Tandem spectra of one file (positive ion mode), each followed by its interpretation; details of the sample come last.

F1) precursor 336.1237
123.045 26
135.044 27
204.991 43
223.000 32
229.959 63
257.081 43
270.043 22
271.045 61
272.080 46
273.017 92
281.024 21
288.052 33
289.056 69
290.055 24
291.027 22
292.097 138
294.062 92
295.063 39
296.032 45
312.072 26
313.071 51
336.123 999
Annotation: Formula: undetermined. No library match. Retention time: 0.6 min.

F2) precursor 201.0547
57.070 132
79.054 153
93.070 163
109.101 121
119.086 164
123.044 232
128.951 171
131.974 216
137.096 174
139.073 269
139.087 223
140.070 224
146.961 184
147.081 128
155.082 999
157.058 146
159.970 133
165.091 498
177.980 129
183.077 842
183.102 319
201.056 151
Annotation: Tentative composition C12H9O3+. Some main peaks are unassigned, so the spectrum may be mixed. Retention time: 0.6 min.

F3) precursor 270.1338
56.050 80 C3H6N+
57.070 22
69.070 26
74.060 999 C3H8NO+
81.070 35
83.086 43 C6H11+
95.086 50 C7H11+
97.101 20
109.101 28
137.058 32
167.143 39
179.070 194 C10H11O3+
181.086 45 C10H13O3+
197.081 101 C10H13O4+
Annotation: C13H20NO5+; most likely C13H19NO5 as [M+H]+. No structure assigned. (p = 0.82). Retention time: 0.7 min.

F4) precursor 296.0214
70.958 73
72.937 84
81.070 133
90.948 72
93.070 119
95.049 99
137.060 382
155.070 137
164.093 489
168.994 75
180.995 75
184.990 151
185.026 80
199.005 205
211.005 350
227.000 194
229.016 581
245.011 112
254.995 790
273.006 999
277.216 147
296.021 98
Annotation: Likely iron adduct ion: FeC11H14NO5+. (p = 0.66). Retention time: 0.7 min.

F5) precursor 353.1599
81.070 27
95.049 22
123.044 32
125.060 20
137.060 69 C8H9O2+
139.073 70
151.073 56
153.091 28
155.070 999 C8H11O3+
156.074 67
163.075 61 C10H11O2+
169.050 35
181.086 30
183.099 27
198.113 369
199.097 648 C10H15O4+
200.100 36
270.056 27
Annotation: Tentative composition C18H25O7+. (p = 0.53). Retention time: 0.9 min.

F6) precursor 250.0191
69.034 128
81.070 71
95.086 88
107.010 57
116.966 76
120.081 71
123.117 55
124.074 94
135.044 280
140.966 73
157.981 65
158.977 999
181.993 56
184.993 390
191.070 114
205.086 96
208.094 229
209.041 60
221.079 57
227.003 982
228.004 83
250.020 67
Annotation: Formula: undetermined. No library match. Retention time: 1.1 min.

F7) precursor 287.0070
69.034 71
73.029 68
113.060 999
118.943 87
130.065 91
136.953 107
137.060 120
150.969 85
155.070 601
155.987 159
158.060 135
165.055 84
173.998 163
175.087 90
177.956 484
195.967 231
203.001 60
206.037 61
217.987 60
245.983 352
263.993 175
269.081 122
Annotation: Low-mass fragments fit 73.029 C3H5O2+, 69.034 C4H5O+. Formula: undetermined. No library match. Retention time: 1.1 min.

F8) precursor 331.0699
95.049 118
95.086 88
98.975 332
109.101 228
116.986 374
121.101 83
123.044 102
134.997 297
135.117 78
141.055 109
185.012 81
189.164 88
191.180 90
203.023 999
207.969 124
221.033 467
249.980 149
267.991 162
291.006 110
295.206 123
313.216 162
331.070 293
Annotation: Low-mass fragments fit 141.055 C7H9O3+, 123.044 C7H7O2+, 121.101 C9H13+, 109.101 C8H13+, 95.086 C7H11+, 95.049 C6H7O+. Formula: undetermined. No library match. Retention time: 1.1 min.

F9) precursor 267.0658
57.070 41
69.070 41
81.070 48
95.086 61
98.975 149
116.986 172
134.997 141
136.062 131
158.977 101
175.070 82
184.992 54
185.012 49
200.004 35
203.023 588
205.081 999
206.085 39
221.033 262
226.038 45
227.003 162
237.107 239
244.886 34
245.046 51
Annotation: Low-mass fragments fit 136.062 C5H6N5+. Formula: undetermined. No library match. Retention time: 1.1 min.

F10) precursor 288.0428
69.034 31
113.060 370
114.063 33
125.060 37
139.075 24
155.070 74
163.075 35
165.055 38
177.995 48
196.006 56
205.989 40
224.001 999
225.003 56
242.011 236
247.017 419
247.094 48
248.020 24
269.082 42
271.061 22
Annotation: Formula: undetermined. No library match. Retention time: 1.3 min.

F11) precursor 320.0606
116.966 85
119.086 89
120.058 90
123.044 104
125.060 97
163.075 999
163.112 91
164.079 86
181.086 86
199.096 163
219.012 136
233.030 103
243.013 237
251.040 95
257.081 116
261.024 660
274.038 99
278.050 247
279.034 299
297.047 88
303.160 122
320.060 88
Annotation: Losses from the precursor: C2H2O to 278.050. Low-mass fragments fit 125.060 C7H9O2+, 123.044 C7H7O2+, 119.086 C9H11+. Tentative formulas, best first: C11H14NO10+ (64% of fragment height). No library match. Retention time: 1.3 min.

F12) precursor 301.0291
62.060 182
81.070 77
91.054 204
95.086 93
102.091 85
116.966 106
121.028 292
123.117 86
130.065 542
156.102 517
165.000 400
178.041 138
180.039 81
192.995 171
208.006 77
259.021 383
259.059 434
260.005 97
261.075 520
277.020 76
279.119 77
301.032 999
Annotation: Low-mass fragments fit 95.086 C7H11+, 91.054 C7H7+, 81.070 C6H9+, 62.060 C2H8NO+. Often a marker: 91.054 (benzyl or tropylium); isomers are possible. Formula: undetermined. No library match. Retention time: 1.9 min.

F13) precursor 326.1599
57.070 31
62.060 182 C2H8NO+
69.070 24
71.086 30
81.070 28
83.086 29
84.081 386 C5H10N+
89.060 37
95.085 33
102.091 323 C5H12NO+
109.101 34
121.029 34
130.086 999 C6H12NO2+
131.090 38
135.044 60 C8H7O2+
137.060 25
179.070 288 C10H11O3+
197.081 119 C10H13O4+
284.296 36
309.065 27
Annotation: Tentative composition C16H24NO6+. (p = 0.82). Retention time: 2.2 min.

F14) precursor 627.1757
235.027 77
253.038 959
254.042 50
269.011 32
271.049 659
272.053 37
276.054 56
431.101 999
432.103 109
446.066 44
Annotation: Tentative formulas, best first: C29H31N4O10S+ (98% of fragment height). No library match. Retention time: 2.6 min.

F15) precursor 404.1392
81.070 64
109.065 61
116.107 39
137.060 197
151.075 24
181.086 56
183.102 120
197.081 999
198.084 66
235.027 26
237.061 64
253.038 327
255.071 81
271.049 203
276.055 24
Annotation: Low-mass fragments fit 137.060 C8H9O2+, 109.065 C7H9O+, 81.070 C6H9+. Formula: undetermined. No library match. Retention time: 2.6 min.

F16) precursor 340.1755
69.070 21
88.039 978 C3H6NO2+
98.096 217 C6H12N+
116.107 213 C6H14NO+
121.065 23
137.060 30
144.102 999 C7H14NO2+
145.106 36
161.023 31
161.060 24
179.070 396 C10H11O3+
180.074 29
195.065 189 C10H11O4+
197.081 239 C10H13O4+
249.107 33
253.039 25
269.011 46
279.117 28
Annotation: Tentative composition C17H26NO6+. (p = 0.71). Retention time: 2.8 min.

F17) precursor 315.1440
57.034 33
73.028 79 C3H5O2+
115.039 20
123.044 424 C7H7O2+
123.080 23
137.096 31
144.081 46
149.060 67 C9H9O2+
165.091 190 C10H13O2+
183.102 999 C10H15O3+
184.105 61
283.108 36
Annotation: Tentative composition C15H23O7+. (p = 0.54). Retention time: 3.0 min.
Possible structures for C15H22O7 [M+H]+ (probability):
  CC(CCc1ccc(O)cc1O)OC1OCC(O)C(O)C1O (0.11)
  CC1=CC(=O)OC2CC(OC3OCC(O)C(O)C3O)CCC12 (0.03)
  not listed (0.86)

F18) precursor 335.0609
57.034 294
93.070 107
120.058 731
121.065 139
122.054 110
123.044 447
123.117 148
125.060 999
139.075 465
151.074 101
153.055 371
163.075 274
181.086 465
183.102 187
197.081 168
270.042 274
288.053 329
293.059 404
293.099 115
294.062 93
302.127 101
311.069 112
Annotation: Tentative formulas, best first: C12H15O11+ (67% of fragment height). Top candidate: [M+H]+ of C12H14O11. Assuming C12H15O11+: peaks explained: 153.055 C8H9O3+, 139.075 C8H11O2+, 125.060 C7H9O2+, 123.044 C7H7O2+, 121.065 C8H9O+, 93.070 C7H9+, 57.034 C3H5O+. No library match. Retention time: 3.0 min.

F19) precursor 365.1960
81.070 24
95.049 27
102.091 48
123.044 71 C7H7O2+
139.073 156
151.073 88
165.090 37
181.086 29
183.102 999 C10H15O3+
184.105 75
189.164 25
197.081 34
253.016 100
271.026 307
294.042 32
297.041 58
301.038 31
325.034 41
325.160 66
329.211 45
343.047 107
347.222 38
Annotation: Tentative composition C20H29O6+. (p = 0.71). Retention time: 3.0 min.

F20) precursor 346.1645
120.081 110 C8H10N+
135.080 81 C9H11O+
139.075 86 C8H11O2+
151.073 25
163.075 207 C10H11O2+
166.086 213 C9H12NO2+
181.086 999 C10H13O3+
182.089 61
183.101 31
287.016 46
Annotation: C19H24NO5+; most likely C19H23NO5 as [M+H]+. No structure assigned. Class: Carboxylic acids and derivatives. (p = 0.82). Retention time: 3.1 min.

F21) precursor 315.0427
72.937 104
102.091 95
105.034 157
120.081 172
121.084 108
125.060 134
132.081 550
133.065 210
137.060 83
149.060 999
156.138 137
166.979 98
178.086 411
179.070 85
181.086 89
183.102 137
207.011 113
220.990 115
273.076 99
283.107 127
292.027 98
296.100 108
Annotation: Likely calcium adduct ion: CaC11H16N2O4Cl+. (p = 0.52). Retention time: 3.2 min.

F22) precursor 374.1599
132.081 999 C9H10N+
133.084 56
137.060 52 C8H9O2+
150.091 44 C9H12NO+
161.055 662
162.058 36
175.075 44 C11H11O2+
178.086 707 C10H12NO2+
179.070 180 C10H11O3+
179.090 47
197.081 78 C10H13O4+
205.084 158
218.139 28
219.065 41 C12H11O4+
225.160 43
246.133 68
253.155 37
302.079 28
327.191 65
343.149 43
345.202 40
355.186 29
Annotation: Tentative composition C20H24NO6+. (p = 0.82). Retention time: 3.2 min.

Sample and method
Sample origin: Alternaria
Mass spectrometer: Q Exactive
Study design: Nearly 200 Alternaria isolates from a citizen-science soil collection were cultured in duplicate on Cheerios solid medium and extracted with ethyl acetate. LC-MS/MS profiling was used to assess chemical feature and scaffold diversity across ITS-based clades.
Material: fungal culture extract
Extract: ethyl acetate
Time: 3 weeks
Method: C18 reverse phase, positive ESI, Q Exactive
Title: Chemical and Genetic Fungal Diversity
Tags: LCMS, ALTERNARIA
